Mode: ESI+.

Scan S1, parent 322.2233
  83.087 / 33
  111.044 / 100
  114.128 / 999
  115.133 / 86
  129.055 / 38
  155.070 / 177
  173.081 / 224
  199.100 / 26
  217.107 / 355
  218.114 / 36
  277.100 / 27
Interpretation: Tentative formulas, best first: C15H32NO6+ 0.66. Assuming C15H32NO6+: assigned ions: 173.081 C8H13O4+, 111.044 C6H7O2+. tR 0.6 min.

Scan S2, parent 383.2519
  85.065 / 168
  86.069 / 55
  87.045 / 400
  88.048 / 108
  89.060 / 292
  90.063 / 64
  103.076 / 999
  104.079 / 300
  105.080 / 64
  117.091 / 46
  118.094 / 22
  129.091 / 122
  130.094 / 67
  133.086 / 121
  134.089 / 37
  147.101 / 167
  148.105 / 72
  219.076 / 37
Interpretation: By mass alone: 89.060 C4H9O2+, 87.045 C4H7O2+. Possible markers: 89.060 (polyethylene glycol unit). tR 3.3 min.

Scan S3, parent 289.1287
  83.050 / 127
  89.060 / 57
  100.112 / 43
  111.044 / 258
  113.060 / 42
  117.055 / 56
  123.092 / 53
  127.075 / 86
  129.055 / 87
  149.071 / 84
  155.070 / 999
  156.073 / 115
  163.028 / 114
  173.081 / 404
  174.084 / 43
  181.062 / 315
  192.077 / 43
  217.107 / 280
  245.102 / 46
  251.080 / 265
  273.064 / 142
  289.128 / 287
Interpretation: By mass alone: 123.092 C7H11N2+, 117.055 C5H9O3+, 89.060 C4H9O2+. tR 3.5 min.

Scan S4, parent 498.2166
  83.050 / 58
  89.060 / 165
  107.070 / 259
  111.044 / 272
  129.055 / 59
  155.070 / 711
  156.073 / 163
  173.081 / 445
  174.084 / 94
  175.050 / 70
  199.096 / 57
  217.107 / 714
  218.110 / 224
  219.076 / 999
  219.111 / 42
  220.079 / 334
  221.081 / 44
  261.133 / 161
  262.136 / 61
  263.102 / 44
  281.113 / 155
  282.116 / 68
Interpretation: By mass alone: 107.070 C4H11O3+, 89.060 C4H9O2+. Possible markers: 89.060 (polyethylene glycol unit). tR 3.7 min.

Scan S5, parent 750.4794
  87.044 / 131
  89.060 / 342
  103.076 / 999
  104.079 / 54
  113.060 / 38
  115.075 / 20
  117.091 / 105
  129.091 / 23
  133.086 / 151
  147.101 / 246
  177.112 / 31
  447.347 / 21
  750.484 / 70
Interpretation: By mass alone: 89.060 C4H9O2+, 87.044 C4H7O2+. Possible markers: 89.060 (polyethylene glycol unit). Tentative formulas, best first: C41H68NO11+ 0.17. tR 4.1 min.

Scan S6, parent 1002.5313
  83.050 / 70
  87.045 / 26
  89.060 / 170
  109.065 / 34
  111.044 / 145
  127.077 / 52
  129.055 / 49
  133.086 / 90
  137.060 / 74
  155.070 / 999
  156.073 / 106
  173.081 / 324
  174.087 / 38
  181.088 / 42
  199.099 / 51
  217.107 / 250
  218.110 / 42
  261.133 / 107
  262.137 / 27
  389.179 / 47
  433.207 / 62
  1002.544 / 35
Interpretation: By mass alone: 127.077 C7H11O2+, 89.060 C4H9O2+. Possible markers: 89.060 (polyethylene glycol unit). tR 5.0 min.

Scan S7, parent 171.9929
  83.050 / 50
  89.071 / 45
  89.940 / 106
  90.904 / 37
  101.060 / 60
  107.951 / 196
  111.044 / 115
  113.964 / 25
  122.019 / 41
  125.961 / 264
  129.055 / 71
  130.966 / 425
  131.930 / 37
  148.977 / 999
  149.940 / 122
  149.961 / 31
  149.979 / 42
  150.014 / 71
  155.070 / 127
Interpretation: Reads as inorganic or metal-containing ion. tR 11.2 min.

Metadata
Sample origin: Homo sapiens
Acquired on: Q Exactive
Study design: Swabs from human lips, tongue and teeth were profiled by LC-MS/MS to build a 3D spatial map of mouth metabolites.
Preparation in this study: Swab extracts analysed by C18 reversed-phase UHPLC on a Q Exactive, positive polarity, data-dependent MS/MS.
Material: mouth swab
Method: C18 RP-UHPLC, Q Exactive, positive mode
Dataset: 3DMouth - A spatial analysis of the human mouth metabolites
